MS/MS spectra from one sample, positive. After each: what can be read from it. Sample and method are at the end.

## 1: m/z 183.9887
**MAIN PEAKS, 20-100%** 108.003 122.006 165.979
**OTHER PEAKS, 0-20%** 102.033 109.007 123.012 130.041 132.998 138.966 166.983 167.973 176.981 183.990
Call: Precursor loses H2O to 165.979. Tentatively 2-hydroxysulfanyl-1,3-benzothiazole, OSc1nc2ccccc2s1 (C7H5NOS2, [M+H]+). tR 246 s.
Structure candidates for C7H5NOS2 [M+H]+, most likely first: 60% 2-hydroxysulfanyl-1,3-benzothiazole, OSc1nc2ccccc2s1; 40% other

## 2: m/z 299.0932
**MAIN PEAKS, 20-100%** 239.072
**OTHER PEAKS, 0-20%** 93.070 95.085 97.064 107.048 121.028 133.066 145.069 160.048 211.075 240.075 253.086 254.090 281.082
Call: Precursor loses CH2O2 to 253.086, C2H4O2 to 239.072. C17H15O5+; most likely C17H14O5 as [M+H]+. No structure assigned. tR 267 s.
Structure candidates for C17H14O5 [M+H]+, most likely first: 12% 3-(1,8-dihydroxy-9-oxo-10H-anthracen-2-yl)propanoic acid, O=C(O)CCc1ccc2c(c1O)C(=O)c1c(O)cccc1C2; 88% other

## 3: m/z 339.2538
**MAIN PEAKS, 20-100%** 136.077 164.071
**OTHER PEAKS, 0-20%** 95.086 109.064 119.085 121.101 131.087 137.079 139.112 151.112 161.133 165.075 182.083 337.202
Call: By mass alone: 136.077 C8H10NO+, 121.101 C9H13+, 95.086 C7H11+. Commonly read as 136.077 (tyrosine immonium), though other structures fit. Formula: undetermined. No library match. tR 228 s.

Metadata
Source: Ceratotherium simum simum
Instrument: maXis
Preparation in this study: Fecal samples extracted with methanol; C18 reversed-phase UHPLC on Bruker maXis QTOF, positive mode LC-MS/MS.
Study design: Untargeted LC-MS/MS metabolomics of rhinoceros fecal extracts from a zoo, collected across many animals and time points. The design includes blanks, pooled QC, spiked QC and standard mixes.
Run details: method: C18 UHPLC, Bruker maXis QTOF, positive mode; material: feces; extract: methanol
Project: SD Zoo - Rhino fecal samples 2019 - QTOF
